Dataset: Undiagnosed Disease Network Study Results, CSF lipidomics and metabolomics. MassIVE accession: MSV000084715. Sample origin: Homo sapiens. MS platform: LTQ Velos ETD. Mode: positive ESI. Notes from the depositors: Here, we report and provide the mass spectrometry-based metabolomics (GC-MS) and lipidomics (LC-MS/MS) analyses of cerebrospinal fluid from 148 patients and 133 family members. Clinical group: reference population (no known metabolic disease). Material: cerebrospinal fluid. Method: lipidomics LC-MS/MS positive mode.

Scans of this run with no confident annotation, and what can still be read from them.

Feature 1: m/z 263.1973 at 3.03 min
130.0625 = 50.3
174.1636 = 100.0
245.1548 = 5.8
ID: Composition C12H27N2O4+; not identified further. This scan alone may not settle the call. Some main peaks are unassigned, so the spectrum may be mixed.

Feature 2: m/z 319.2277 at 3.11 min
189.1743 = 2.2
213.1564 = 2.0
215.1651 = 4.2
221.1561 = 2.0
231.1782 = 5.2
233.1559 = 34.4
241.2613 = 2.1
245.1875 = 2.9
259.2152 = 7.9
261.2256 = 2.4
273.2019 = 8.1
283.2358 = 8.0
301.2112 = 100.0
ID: Ion formula probably C20H31O3+. Some main peaks are unassigned, so the spectrum may be mixed.

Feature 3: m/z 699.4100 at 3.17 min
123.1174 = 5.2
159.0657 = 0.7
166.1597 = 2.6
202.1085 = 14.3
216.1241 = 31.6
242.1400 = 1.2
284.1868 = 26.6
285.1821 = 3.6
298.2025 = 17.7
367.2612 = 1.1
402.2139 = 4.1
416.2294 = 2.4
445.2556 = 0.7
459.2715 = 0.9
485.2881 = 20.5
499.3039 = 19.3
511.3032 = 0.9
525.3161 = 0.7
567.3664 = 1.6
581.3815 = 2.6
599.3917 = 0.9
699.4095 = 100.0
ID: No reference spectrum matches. Formula: undetermined. Small ions: 166.1597 C11H20N+, 123.1174 C9H15+.

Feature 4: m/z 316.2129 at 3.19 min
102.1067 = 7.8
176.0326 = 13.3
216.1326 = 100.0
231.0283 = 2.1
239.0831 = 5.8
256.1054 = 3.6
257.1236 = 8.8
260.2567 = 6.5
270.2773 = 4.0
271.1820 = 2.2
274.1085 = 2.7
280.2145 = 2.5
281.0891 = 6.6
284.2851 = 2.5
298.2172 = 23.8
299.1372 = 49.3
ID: Composition C16H30NO5+; not identified further. This scan alone may not settle the call.

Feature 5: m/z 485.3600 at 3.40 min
102.1095 = 5.9
128.0694 = 2.7
184.1694 = 100.0 C11H22NO+
302.2068 = 36.5
345.2499 = 2.2
385.3130 = 25.0
405.3026 = 3.2
424.3418 = 2.1
429.0592 = 5.0
467.2177 = 2.8
ID: Ion formula probably C26H49N2O6+.
Ranked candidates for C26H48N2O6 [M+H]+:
- CC(C)CCCCCC(=O)N(CCC(=O)O)CCN(CCC(=O)O)C(=O)CCCCCC(C)C: 5%
- CCON1C(C)(C)CC(OC(=O)CCC(=O)OC2CC(C)(C)N(OCC)C(C)(C)C2)CC1(C)C: 4%
- CC(O)N1C(C)(C)CC(OC(=O)CCC(=O)OC2CC(C)(C)N(C(C)O)C(C)(C)C2)CC1(C)C: 3%
- not listed: 88%

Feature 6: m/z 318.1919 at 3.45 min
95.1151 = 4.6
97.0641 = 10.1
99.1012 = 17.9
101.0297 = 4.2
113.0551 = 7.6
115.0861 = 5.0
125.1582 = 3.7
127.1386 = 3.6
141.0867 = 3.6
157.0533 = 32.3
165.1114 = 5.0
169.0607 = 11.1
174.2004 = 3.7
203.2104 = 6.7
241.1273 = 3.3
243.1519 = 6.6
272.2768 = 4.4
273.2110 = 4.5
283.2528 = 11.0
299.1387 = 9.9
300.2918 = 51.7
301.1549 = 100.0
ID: Composition C15H28NO6+; not identified further. This scan alone may not settle the call.

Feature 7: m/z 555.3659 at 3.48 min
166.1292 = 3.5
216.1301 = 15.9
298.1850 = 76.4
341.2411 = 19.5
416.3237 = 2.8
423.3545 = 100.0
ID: Ion formula probably C29H51N2O8+. This scan alone may not settle the call.

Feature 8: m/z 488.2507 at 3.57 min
102.0917 = 2.2
115.0394 = 3.7
123.1173 = 31.1 C9H15+
133.0866 = 4.3 C6H13O3+
159.0659 = 5.6 C7H11O4+
165.0918 = 3.0
173.0453 = 2.1
176.0926 = 4.9 C7H14NO4+
216.1241 = 96.7 C10H18NO4+
217.0716 = 4.2 C9H13O6+
234.0982 = 5.9 C9H16NO6+
242.1396 = 4.3 C12H20NO4+
274.1296 = 100.0 C12H20NO6+
277.2172 = 2.8
298.2027 = 2.3
300.1455 = 5.0 C14H22NO6+
359.2086 = 2.8
488.2511 = 33.6 C23H38NO10+ precursor
ID: Ion formula probably C23H38NO10+.

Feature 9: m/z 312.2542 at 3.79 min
95.0493 = 5.5 C6H7O+
106.9790 = 3.0
107.9549 = 2.5
113.1062 = 2.7
121.0652 = 39.2 C8H9O+
139.0763 = 3.1
165.0918 = 22.5 C10H13O2+
171.0688 = 2.8
183.1022 = 100.0 C10H15O3+
188.1288 = 7.3 C9H18NO3+
201.9765 = 2.2
243.2569 = 4.7
260.7973 = 2.6
270.1527 = 2.7
304.2933 = 3.1
ID: [M+NH4]+ of C18H30O3; a weak lead is NP-40, CC(C)(C)CC(C)(C)c1ccc(OCCOCCO)cc1 or something close to it.
Ranked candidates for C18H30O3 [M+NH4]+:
- NP-40, CC(C)(C)CC(C)(C)c1ccc(OCCOCCO)cc1: 44%
- not listed: 56%

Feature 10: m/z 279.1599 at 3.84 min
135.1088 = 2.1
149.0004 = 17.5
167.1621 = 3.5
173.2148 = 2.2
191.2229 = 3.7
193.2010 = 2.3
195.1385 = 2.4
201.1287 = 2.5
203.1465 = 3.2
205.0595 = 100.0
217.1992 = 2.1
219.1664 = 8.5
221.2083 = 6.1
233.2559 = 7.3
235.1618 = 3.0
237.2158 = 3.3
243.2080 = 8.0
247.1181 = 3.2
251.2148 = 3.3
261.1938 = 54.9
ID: Composition C16H23O4+; not identified further. This scan alone may not settle the call. Some main peaks are unassigned, so the spectrum may be mixed.

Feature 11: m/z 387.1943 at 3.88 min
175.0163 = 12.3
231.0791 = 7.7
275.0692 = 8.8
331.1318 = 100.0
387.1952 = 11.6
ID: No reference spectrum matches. Tentative formulas, best first: C19H32O6P+, score 0.56; C24H28NaO3+, score 0.09. If right, neutral C19H31O6P, [M+H]+. If C19H32O6P+: fragment formulas: 331.1318 C15H24O6P+, 275.0692 C11H16O6P+, 231.0791 C10H16O4P+, 175.0163 C6H8O4P+. Precursor loses C4H8 to 331.1318.

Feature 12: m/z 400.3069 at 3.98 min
121.0654 = 23.1 C8H9O+
133.0863 = 20.2
165.0919 = 42.2 C10H13O2+
177.1115 = 4.6
199.0736 = 5.2
209.0964 = 3.3
209.1177 = 13.8 C12H17O3+
210.8883 = 3.3
224.8525 = 5.3
230.2631 = 4.0
250.9456 = 4.1
270.1773 = 5.0
271.1550 = 100.0 C14H23O5+
277.2170 = 8.3
ID: [M+NH4]+ of C22H38O5; a weak lead is Triton X-45(n=4), CC(C)(C)CC(C)(C)c1ccc(OCCOCCOCCOCCO)cc1 or something close to it.
Ranked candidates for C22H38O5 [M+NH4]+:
- Triton X-45(n=4), CC(C)(C)CC(C)(C)c1ccc(OCCOCCOCCOCCO)cc1: 42%
- CCCCCC(C)(C)c1ccc(OCCOCCOCCOCCO)cc1: 4%
- not listed: 54%

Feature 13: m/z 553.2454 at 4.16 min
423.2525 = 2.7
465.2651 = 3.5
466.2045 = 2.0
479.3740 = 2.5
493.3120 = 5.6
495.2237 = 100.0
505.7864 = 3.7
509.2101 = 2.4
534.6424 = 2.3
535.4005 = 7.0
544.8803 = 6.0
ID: Ion formula probably C29H38NaO9+. This scan alone may not settle the call. Some main peaks are unassigned, so the spectrum may be mixed.

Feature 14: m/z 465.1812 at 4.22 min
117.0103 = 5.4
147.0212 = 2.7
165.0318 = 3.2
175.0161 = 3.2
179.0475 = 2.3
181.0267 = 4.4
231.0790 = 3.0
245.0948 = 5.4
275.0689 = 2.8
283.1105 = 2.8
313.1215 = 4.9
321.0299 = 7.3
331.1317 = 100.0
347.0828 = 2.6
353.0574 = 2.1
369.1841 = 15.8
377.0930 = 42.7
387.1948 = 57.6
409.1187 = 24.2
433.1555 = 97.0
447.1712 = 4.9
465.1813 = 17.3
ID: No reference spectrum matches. Tentative formulas, best first: C20H35O8P2+, score 0.65. If right, neutral C20H34O8P2, [M+H]+. If C20H35O8P2+: main product ions: 447.1712 C20H33O7P2+, 433.1555 C19H31O7P2+, 409.1187 C16H27O8P2+, 377.0930 C15H23O7P2+, 369.1841 C19H30O5P+, 321.0299 C11H15O7P2+, 313.1215 C15H22O5P+, 245.0948 C11H18O4P+, 181.0267 C5H10O5P+. Precursor loses CH4O to 433.1555, C4H8 to 409.1187.

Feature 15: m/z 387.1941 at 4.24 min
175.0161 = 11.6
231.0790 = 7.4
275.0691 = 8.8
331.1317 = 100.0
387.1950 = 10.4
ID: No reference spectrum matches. Tentative formulas, best first: C19H32O6P+, score 0.57; C24H28NaO3+, score 0.09. If right, neutral C19H31O6P, [M+H]+. If C19H32O6P+: fragment formulas: 331.1317 C15H24O6P+, 275.0691 C11H16O6P+, 231.0790 C10H16O4P+, 175.0161 C6H8O4P+. Precursor loses C4H8 to 331.1317.
